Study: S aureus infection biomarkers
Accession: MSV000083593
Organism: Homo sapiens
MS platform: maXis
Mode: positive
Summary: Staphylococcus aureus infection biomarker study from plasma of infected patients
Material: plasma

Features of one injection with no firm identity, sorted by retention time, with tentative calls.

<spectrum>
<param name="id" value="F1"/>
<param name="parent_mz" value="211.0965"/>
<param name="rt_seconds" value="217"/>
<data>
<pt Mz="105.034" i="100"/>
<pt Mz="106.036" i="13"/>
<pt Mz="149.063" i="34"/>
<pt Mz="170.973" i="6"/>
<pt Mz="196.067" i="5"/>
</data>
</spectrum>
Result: Ion formula probably C11H15O4+. This spectrum alone may not be enough to confirm it.
Chance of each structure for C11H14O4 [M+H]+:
2-(2-Hydroxyethoxy)ethyl benzoate, O=C(OCCOCCO)c1ccccc1 43%
something else 57%
Peak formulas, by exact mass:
105.034: C7H5O+

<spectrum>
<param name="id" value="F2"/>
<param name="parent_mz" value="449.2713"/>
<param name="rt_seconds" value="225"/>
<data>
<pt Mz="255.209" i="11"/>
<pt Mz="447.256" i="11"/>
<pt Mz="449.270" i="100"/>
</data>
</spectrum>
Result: Ion formula C29H37O4+; adduct and structure open. A better scan would help confirm this.

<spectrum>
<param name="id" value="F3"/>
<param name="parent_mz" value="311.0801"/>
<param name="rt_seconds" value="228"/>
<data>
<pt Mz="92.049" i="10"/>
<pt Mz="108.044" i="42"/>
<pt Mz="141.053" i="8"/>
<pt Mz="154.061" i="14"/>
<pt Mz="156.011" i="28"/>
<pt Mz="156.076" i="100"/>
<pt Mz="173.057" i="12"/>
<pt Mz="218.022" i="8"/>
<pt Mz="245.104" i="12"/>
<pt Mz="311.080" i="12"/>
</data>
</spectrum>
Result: [M+H]+ of C12H14N4O4S, probably Sulfadimethoxine, COc1cc(NS(=O)(=O)c2ccc(N)cc2)nc(OC)n1. Class: Benzene and substituted derivatives.
Chance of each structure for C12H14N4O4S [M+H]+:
Sulfadimethoxine, COc1cc(NS(=O)(=O)c2ccc(N)cc2)nc(OC)n1 79%
sulphamoprine, COc1cc(OC)nc(NS(=O)(=O)c2ccc(N)cc2)n1 9%
Sulfadoxine, COc1ncnc(NS(=O)(=O)c2ccc(N)cc2)c1OC 5%
something else 7%
Peak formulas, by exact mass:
311.080: C12H15N4O4S+ precursor
245.104: C12H13N4O2+ loss of H2O2S
173.057: C6H9N2O4+
156.076: C6H10N3O2+ from *Nc1cc(OC)nc(OC)n1
156.011: C6H6NO2S+ from *S(=O)(=O)c1ccc(N)cc1
154.061: C6H8N3O2+ from *Nc1cc(OC)nc(OC)n1
108.044: C6H6NO+
92.049: C6H6N+ from *c1ccc(N)cc1

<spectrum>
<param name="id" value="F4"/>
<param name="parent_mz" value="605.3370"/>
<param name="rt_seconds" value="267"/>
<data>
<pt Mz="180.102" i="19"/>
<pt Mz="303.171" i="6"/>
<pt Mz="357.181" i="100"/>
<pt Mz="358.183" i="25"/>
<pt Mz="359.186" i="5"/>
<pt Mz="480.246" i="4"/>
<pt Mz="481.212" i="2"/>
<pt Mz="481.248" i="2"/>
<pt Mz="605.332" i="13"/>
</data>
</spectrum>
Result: C34H45N4O6+; most likely C34H44N4O6 as [M+H]+. No structure assigned. Class: Tetrapyrroles and derivatives.
Chance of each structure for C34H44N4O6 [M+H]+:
C=CC1=C(C)C(Cc2[nH]c(CC3N=C(CC4NC(=O)C(C)C4=CC)C(C)=C3CCC(=O)O)c(CCC(=O)OC)c2C)NC1=O 14%
something else 86%
Peak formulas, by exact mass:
605.332: C34H45N4O6+ precursor
480.246: C27H34N3O5+
180.102: C10H14NO2+

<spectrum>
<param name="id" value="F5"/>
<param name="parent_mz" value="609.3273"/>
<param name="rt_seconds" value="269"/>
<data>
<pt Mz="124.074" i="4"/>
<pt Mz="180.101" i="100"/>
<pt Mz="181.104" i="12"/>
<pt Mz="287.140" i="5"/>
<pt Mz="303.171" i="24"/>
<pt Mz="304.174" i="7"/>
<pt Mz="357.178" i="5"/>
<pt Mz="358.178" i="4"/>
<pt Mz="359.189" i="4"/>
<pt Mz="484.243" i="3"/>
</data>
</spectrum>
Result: C33H45N4O7+; most likely C33H44N4O7 as [M+H]+. No structure assigned. Class: Tetrapyrroles and derivatives.
Chance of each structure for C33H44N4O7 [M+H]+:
CCC1=C(C)C(Cc2[nH]c(Cc3[nH]c(CC4NC(=O)C(C)=C4CCO)c(C)c3CCC(=O)O)c(CCC(=O)O)c2C)NC1=O 30%
CC=C1C(=O)NC(Cc2[nH]c(Cc3[nH]c(=CC4NC(=O)C(C)C4CC)c(=CO)c3CCC(=O)O)c(CCC(=O)O)c2C)C1C 4%
CCC1C(=O)NC(Cc2[nH]c(Cc3[nH]c(C=C4NC(=O)C(C)C4CC)c(C)c3CCC(=O)O)c(CCC(=O)O)c2C)C1=CO 4%
something else 62%
Peak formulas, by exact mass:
180.101: C10H14NO2+

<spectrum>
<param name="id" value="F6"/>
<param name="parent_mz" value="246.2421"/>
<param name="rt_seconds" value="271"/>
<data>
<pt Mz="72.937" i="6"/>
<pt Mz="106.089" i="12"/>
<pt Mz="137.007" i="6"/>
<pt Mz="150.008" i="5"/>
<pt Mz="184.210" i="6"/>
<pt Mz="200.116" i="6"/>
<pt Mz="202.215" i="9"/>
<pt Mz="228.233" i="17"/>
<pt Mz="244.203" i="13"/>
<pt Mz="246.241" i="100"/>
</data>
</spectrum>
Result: C14H32NO2+; most likely C14H31NO2 as [M+H]+. No structure assigned.

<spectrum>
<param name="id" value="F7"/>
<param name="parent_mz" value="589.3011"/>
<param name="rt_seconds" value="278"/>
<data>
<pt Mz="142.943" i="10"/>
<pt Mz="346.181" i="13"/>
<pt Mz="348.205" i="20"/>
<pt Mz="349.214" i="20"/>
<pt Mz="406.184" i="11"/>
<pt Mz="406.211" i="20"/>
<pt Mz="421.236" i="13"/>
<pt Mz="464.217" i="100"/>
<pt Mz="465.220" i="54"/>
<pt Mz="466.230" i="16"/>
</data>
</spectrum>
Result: C33H41N4O6+; most likely C33H40N4O6 as [M+H]+. No structure assigned. Class: Tetrapyrroles and derivatives.
Chance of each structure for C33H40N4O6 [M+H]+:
CC=C1C(=CC2=NC(=Cc3[nH]c(CC4NC(=O)C(CC)=C4C)c(C)c3CCC(=O)O)C(CCC(=O)O)=C2C)NC(=O)C1C (in silico) 13%
something else 87%
Peak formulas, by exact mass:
466.230: C26H32N3O5+
465.220: C30H29N2O3+
406.211: C24H28N3O3+
348.205: C22H26N3O+
346.181: C23H24NO2+

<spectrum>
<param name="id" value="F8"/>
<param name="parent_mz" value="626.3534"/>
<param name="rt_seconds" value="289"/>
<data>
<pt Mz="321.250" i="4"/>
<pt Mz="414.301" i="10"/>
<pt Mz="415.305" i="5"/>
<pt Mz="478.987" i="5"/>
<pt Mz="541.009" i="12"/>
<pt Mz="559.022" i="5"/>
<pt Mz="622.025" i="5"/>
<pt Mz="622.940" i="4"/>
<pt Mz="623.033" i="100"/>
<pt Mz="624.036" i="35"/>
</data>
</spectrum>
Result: Ion formula C32H52NO11+; adduct and structure open. Some main peaks are unassigned, so the spectrum may be mixed.

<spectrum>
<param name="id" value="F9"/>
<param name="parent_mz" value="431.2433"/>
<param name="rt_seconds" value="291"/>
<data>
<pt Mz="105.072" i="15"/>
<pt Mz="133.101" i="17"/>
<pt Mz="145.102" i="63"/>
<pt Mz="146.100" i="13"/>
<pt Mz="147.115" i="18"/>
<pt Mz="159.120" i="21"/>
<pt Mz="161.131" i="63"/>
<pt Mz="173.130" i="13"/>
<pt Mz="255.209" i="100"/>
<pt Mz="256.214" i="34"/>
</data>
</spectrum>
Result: Likely Androsterone glucuronide, CC12CCC3C(CCC4CC(OC5OC(C(=O)O)C(O)C(O)C5O)CCC43C)C1CCC2=O or a close isomer (C25H38O8, [M+H-2H2O]+). Class: Steroids and steroid derivatives.
Chance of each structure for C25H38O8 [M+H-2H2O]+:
Androsterone glucuronide, CC12CCC3C(CCC4CC(OC5OC(C(=O)O)C(O)C(O)C5O)CCC43C)C1CCC2=O 79%
5alpha-dihydrotestosterone 17-O-(beta-glucuronate), CC12CCC(=O)CC1CCC1C2CCC2(C)C(OC3OC(C(=O)O)C(O)C(O)C3O)CCC12 6%
something else 15%
Peak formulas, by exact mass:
255.209: C19H27+
173.130: C13H17+
161.131: C12H17+
147.115: C11H15+
145.102: C11H13+
133.101: C10H13+
105.072: C8H9+

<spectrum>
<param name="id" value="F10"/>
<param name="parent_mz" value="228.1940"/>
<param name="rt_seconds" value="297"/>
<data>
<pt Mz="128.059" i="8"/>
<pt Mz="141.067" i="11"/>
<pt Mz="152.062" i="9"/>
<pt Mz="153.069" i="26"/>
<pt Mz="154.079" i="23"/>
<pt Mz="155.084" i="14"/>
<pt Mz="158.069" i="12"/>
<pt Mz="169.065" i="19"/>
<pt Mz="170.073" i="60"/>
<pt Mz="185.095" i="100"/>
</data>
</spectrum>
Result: Ion formula probably C13H26NO2+. Some main peaks are unassigned, so the spectrum may be mixed.

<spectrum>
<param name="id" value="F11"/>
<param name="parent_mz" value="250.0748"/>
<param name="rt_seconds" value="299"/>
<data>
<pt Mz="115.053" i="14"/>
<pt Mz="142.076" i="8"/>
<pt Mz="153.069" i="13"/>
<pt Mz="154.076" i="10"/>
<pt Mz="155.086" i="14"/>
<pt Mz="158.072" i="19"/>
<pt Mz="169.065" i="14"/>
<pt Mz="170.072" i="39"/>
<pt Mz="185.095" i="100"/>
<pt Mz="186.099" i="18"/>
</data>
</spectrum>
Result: Tentative formulas, best first: C12H13ClN3O+ (score 0.23, explains 82%).

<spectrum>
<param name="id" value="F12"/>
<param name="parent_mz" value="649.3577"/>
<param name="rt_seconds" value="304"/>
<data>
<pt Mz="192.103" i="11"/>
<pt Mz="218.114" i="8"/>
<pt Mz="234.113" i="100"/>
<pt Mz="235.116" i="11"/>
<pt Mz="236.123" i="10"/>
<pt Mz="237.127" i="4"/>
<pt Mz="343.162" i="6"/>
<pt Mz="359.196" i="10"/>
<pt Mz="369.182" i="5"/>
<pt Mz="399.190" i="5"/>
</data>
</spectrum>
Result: Ion formula probably C33H54NaO11+. Another ion of the same compound would help confirm this. Some main peaks are unassigned, so the spectrum may be mixed.

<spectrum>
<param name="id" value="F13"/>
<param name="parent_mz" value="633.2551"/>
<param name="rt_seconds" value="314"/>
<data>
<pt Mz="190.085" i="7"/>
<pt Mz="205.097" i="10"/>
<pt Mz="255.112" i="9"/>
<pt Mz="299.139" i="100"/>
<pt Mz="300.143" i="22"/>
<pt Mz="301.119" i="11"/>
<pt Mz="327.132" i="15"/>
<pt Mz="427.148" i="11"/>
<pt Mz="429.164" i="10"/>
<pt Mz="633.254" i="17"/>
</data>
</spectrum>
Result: Ion formula probably C33H37N4O9+. This spectrum alone may not be enough to confirm it.
Peak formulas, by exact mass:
633.254: C33H37N4O9+ precursor
301.119: C16H17N2O4+
299.139: C17H19N2O3+
255.112: C15H15N2O2+
205.097: C11H13N2O2+
190.085: C11H12NO2+

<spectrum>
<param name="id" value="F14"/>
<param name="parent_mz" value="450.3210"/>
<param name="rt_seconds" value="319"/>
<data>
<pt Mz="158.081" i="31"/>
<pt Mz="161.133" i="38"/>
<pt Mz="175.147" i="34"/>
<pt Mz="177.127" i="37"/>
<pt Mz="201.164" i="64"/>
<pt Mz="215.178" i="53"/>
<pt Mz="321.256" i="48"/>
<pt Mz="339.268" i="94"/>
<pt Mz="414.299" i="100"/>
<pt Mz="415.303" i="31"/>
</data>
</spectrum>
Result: [M+H]+ of C26H43NO5, probably Glycoursodeoxycholic acid, CC(CCC(=O)NCC(=O)O)C1CCC2C3C(O)CC4CC(O)CCC4(C)C3CCC12C. Class: Steroids and steroid derivatives.
Chance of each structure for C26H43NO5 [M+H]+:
Glycoursodeoxycholic acid, CC(CCC(=O)NCC(=O)O)C1CCC2C3C(O)CC4CC(O)CCC4(C)C3CCC12C 83%
glycodeoxycholic acid, CC(CCC(=O)NCC(=O)O)C1CCC2C3CCC4CC(O)CCC4(C)C3CC(O)C12C 3%
something else 14%
Peak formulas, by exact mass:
414.299: C26H40NO3+ loss of 2 H2O
339.268: C24H35O+
321.256: C24H33+
215.178: C16H23+
201.164: C15H21+
177.127: C12H17O+
175.147: C13H19+
161.133: C12H17+
158.081: C7H12NO3+ from *C(C)CCC(=O)NCC(=O)O

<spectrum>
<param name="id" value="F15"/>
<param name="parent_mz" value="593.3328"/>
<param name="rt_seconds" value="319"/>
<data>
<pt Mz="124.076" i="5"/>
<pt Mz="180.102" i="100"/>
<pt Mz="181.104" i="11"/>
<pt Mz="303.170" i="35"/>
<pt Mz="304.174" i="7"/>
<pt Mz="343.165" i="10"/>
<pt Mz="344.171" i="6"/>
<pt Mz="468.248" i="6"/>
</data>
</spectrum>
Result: Tentatively Urobilinogen, CCC1=C(C)C(Cc2[nH]c(Cc3[nH]c(CC4NC(=O)C(C)=C4CC)c(C)c3CCC(=O)O)c(CCC(=O)O)c2C)NC1=O (C33H44N4O6, [M+H]+). Class: Tetrapyrroles and derivatives.
Chance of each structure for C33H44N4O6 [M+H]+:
Urobilinogen, CCC1=C(C)C(Cc2[nH]c(Cc3[nH]c(CC4NC(=O)C(C)=C4CC)c(C)c3CCC(=O)O)c(CCC(=O)O)c2C)NC1=O 65%
CCC1=C(C)C(Cc2[nH]c(Cc3[nH]c(CC4NC(=O)C(CC)=C4C)c(C)c3CCC(=O)O)c(CCC(=O)O)c2C)NC1=O 6%
something else 29%
Peak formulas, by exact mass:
343.165: C19H23N2O4+
303.170: C17H23N2O3+
180.102: C10H14NO2+
124.076: C7H10NO+

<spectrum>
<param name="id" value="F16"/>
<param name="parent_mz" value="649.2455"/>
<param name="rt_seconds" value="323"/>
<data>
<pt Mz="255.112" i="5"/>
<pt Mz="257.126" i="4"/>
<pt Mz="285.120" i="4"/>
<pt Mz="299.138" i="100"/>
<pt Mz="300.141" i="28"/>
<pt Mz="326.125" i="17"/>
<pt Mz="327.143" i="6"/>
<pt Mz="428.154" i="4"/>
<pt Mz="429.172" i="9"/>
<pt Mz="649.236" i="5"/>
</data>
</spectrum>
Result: Tentative formulas, best first: C27H41N2O16+ (score 0.12, explains 100%).

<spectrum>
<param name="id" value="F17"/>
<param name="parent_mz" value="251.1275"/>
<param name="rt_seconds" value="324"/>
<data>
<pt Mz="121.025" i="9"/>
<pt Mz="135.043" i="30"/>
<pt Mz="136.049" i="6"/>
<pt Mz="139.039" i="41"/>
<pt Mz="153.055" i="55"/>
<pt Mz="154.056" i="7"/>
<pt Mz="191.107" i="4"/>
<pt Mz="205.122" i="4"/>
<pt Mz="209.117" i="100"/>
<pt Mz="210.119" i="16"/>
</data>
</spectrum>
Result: C14H19O4+; most likely C14H18O4 as [M+H]+. No structure assigned.
Peak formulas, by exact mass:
209.117: C12H17O3+ loss of C2H2O
191.107: C12H15O2+ loss of C2H4O2
153.055: C8H9O3+ loss of C6H10O
139.039: C7H7O3+
135.043: C8H7O2+

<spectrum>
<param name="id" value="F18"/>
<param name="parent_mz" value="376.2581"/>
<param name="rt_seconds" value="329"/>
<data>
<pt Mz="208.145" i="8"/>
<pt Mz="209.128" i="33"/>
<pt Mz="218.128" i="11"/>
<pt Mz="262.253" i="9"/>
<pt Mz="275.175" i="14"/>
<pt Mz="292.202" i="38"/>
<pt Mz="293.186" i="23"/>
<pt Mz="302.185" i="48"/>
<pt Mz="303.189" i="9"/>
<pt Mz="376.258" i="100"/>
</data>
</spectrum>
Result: [M+H]+ of C21H33N3O3, probably CC(C)(C)C(=O)Nc1cc(NC(=O)C(C)(C)C)cc(NC(=O)C(C)(C)C)c1. Class: Benzene and substituted derivatives.
Chance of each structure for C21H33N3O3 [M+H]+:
CC(C)(C)C(=O)Nc1cc(NC(=O)C(C)(C)C)cc(NC(=O)C(C)(C)C)c1 70%
something else 30%
Peak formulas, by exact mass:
376.258: C21H34N3O3+ precursor
302.185: C17H24N3O2+ loss of C4H10O
293.186: C16H25N2O3+ loss of C5H9N
292.202: C16H26N3O2+ from *Nc1cc(NC(=O)C(C)(C)C)cc(NC(=O)C(C)(C)C)c1
275.175: C16H23N2O2+ from *c1cc(NC(=O)C(C)(C)C)cc(NC(=O)C(C)(C)C)c1
262.253: C18H32N+
218.128: C12H16N3O+
209.128: C11H17N2O2+
208.145: C11H18N3O+

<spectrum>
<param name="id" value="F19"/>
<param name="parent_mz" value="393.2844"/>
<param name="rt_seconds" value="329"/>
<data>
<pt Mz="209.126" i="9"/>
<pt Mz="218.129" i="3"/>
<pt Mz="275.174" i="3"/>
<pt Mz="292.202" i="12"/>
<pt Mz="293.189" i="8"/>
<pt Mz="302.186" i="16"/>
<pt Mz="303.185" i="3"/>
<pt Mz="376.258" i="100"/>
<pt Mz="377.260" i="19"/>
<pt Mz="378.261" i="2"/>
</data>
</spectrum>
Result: Tentatively CC(C)(C)C(=O)Nc1cc(NC(=O)C(C)(C)C)cc(NC(=O)C(C)(C)C)c1 (C21H33N3O3, [M+NH4]+). Class: Benzene and substituted derivatives.
Chance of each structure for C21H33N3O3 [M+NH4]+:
CC(C)(C)C(=O)Nc1cc(NC(=O)C(C)(C)C)cc(NC(=O)C(C)(C)C)c1 67%
N-[3,5-bis(2-methylbutanoylamino)phenyl]-2-methylbutanamide, CCC(C)C(=O)Nc1cc(NC(=O)C(C)CC)cc(NC(=O)C(C)CC)c1 5%
something else 28%
Peak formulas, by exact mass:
376.258: C21H34N3O3+ loss of NH3
292.202: C16H26N3O2+
209.126: C11H17N2O2+

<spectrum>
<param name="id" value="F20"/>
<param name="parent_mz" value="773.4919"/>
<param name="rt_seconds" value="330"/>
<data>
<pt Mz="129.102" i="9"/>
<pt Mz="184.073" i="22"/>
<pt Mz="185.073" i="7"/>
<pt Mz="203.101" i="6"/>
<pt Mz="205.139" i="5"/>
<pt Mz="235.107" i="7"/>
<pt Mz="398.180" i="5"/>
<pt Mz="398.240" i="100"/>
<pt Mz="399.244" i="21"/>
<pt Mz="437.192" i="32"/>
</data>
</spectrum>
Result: Tentatively CC(C)(C)C(=O)Nc1cc(NC(=O)C(C)(C)C)cc(NC(=O)C(C)(C)C)c1 (C21H33N3O3, [2M+Na]+). Class: Benzene and substituted derivatives. Another ion of the same compound would help confirm this.
Peak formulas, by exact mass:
205.139: C6H17N6O2+
129.102: C6H13N2O+

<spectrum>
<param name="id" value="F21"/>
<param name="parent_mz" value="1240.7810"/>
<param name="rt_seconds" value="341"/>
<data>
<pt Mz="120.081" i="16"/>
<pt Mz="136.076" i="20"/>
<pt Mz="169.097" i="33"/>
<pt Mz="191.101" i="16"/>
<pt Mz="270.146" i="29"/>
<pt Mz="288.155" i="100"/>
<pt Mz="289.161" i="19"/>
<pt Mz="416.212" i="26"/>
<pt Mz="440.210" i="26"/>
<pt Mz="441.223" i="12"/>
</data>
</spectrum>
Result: Not annotated.

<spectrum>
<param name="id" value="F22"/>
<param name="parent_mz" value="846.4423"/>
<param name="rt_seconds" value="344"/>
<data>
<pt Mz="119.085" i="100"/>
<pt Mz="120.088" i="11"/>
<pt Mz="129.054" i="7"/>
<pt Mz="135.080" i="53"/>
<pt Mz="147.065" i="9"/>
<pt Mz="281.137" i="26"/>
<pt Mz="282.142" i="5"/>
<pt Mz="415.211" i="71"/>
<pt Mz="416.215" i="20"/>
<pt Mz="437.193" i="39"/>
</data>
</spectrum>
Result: Ion formula probably C48H64NO12+. Another ion of the same compound would help confirm this.
Peak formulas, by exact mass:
415.211: C24H31O6+
281.137: C15H21O5+
147.065: C6H11O4+
135.080: C9H11O+
129.054: C6H9O3+
119.085: C9H11+

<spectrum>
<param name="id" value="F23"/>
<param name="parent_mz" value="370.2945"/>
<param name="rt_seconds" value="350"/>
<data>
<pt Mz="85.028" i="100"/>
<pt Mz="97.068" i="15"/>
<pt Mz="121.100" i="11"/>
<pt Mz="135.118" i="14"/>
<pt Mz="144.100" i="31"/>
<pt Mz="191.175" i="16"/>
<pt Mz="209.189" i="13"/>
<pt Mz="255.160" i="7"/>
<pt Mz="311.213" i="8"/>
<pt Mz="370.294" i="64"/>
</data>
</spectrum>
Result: Tentatively the lipid CAR 14:1 (C21H40NO4, [M]+).
Peak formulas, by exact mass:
370.294: C21H40NO4+ precursor
255.160: C14H23O4+
209.189: C14H25O+
135.118: C10H15+
121.100: C9H13+
85.028: C4H5O2+

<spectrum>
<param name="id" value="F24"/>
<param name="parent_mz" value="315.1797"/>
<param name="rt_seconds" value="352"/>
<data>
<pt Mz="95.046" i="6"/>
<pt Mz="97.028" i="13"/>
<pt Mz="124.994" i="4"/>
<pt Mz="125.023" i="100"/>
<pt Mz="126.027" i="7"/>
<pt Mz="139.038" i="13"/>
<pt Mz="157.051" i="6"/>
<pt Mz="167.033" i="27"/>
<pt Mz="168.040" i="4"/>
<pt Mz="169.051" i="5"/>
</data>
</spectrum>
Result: Ion formula probably C16H27O6+.
Peak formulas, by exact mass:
169.051: C8H9O4+
167.033: C8H7O4+
157.051: C7H9O4+
139.038: C7H7O3+
125.023: C6H5O3+
97.028: C5H5O2+

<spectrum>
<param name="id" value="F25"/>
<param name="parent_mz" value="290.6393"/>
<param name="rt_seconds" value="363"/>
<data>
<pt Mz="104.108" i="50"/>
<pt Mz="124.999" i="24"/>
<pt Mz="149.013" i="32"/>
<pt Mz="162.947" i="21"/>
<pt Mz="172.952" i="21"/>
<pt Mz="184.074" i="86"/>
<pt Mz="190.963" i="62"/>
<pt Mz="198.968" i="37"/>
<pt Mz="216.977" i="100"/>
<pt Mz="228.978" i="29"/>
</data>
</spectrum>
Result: No confident match or formula.

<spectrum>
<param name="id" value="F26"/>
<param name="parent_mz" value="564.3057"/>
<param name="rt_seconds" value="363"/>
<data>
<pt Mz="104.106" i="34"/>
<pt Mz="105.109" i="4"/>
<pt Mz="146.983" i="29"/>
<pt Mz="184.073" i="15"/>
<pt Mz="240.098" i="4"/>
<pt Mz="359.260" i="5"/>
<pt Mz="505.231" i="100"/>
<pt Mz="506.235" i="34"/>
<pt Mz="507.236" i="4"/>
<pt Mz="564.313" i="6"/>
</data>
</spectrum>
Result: Likely the lipid LPC 20:5 (C28H48NO7P, [M+Na]+).
Peak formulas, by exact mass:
505.231: C25H39NaO7P+ loss of C3H9N
359.260: C23H35O3+
104.106: C5H14NO+

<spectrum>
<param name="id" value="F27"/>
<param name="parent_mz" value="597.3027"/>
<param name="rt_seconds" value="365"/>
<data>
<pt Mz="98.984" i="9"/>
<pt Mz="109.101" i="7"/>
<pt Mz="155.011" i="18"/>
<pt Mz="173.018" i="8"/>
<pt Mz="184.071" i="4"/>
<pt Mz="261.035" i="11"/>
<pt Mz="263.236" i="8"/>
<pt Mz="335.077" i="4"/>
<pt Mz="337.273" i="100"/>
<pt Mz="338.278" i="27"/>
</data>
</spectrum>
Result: Tentatively the lipid LPI 18:2 (C27H49O12P, [M+H]+).
Peak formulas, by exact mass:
337.273: C21H37O3+
263.236: C18H31O+
109.101: C8H13+
98.984: H4O4P+

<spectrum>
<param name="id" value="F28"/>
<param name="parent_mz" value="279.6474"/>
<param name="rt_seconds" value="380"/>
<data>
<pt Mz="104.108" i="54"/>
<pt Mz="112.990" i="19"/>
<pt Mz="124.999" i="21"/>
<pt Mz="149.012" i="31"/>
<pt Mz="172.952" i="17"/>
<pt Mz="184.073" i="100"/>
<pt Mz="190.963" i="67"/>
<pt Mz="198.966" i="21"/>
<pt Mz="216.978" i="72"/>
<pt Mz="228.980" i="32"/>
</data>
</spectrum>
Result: Unassigned.

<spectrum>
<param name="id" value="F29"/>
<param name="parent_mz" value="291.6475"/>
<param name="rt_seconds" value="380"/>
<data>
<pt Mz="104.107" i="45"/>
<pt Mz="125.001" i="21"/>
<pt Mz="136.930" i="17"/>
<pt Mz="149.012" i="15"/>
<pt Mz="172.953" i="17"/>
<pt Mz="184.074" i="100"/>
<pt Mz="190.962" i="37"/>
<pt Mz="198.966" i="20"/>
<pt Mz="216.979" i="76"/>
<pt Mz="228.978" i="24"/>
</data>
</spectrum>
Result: Unassigned.

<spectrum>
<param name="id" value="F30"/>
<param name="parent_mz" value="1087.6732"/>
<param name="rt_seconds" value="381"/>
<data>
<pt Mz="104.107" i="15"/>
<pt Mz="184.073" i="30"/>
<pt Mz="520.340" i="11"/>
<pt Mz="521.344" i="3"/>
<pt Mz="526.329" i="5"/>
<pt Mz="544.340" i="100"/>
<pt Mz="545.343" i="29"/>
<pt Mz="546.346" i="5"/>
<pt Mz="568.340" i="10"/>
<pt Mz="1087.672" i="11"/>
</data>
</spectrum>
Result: Ion formula C56H101N2O14P2+; adduct and structure open. Some main peaks are unassigned, so the spectrum may be mixed.
